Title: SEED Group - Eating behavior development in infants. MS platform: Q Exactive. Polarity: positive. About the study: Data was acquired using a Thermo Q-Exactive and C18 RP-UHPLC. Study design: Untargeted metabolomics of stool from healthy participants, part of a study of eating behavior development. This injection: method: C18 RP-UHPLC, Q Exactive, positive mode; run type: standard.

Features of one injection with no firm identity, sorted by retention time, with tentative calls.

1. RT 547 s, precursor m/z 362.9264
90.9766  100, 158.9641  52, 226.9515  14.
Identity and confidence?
Reads as salt cluster ion (C5H5O10Na6+).

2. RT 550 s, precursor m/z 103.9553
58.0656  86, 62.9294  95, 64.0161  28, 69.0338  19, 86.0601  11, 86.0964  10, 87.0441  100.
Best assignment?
Not annotated.

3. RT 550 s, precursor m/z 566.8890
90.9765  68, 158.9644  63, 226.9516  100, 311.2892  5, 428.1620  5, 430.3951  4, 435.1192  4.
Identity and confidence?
Likely inorganic or metal-containing ion.

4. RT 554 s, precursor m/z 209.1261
84.0808  3 (C5H10N+), 84.9594  5, 100.0754  3 (C5H10NO+), 112.0756  19 (C6H10NO+ (loss of C3H8NNaO)), 140.0700  4 (C7H10NO2+ (loss of C2H8NNa)), 164.1074  7, 209.1263  100 (C9H18N2NaO2+ precursor).
What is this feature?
Ion C9H18N2NaO2+, likely [M+Na]+ of C9H18N2O2; structure open. This ion alone may not settle the call.

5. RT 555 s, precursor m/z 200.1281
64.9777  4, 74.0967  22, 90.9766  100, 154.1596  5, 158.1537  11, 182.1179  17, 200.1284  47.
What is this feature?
Tentative composition C10H18NO3+. Much of the strong signal is not assigned to this ion.

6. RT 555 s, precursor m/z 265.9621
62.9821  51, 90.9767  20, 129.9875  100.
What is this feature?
Likely inorganic or metal-containing ion.

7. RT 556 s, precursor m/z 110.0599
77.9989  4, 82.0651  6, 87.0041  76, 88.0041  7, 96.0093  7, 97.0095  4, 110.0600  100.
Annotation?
Composition C6H8NO+; not identified further. A better scan would help confirm this.

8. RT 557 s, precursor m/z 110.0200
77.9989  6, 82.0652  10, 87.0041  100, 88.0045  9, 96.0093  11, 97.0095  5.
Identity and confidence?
Reads as magnesium adduct ion (MgC2H4N3O+).

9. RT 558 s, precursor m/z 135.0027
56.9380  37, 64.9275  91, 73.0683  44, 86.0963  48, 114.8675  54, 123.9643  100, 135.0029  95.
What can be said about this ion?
Likely inorganic or metal-containing ion.

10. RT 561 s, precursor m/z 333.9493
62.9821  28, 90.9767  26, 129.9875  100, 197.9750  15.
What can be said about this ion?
Likely inorganic or metal-containing ion.

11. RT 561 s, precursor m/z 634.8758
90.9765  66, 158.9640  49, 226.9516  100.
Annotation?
Likely inorganic or metal-containing ion.

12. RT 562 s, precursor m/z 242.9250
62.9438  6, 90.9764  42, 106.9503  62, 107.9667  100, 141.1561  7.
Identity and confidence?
Likely inorganic or metal-containing ion.

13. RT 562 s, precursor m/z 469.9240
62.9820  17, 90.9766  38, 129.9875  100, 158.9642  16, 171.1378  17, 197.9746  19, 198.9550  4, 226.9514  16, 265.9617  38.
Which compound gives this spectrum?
Likely inorganic or metal-containing ion.

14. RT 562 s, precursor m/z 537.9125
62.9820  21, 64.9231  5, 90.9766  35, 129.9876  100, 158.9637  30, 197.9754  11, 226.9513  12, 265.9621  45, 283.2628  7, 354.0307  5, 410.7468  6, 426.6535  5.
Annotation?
Likely inorganic or metal-containing ion.

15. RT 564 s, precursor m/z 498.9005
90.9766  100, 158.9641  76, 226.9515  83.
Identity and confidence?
Reads as salt cluster ion (C7H3O10F6Na6+).

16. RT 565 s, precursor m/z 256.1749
87.1180  4, 89.0597  100 (C4H9O2+), 133.0860  70 (C6H13O3+), 151.0954  5 (C6H15O4+), 177.1125  4 (C8H17O4+ (loss of C2H9NO2)), 228.1229  7, 239.1487  62 (C10H23O6+ (loss of NH3)).
Which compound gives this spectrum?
[M+NH4]+ of C10H22O6; probably pentaethylene glycol, OCCOCCOCCOCCOCCO or a near isomer.
Ranked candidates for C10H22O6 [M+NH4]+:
  pentaethylene glycol, OCCOCCOCCOCCOCCO 0.46
  something else 0.54

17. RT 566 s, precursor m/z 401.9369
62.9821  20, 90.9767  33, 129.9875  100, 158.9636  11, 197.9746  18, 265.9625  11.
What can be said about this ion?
Likely inorganic or metal-containing ion.
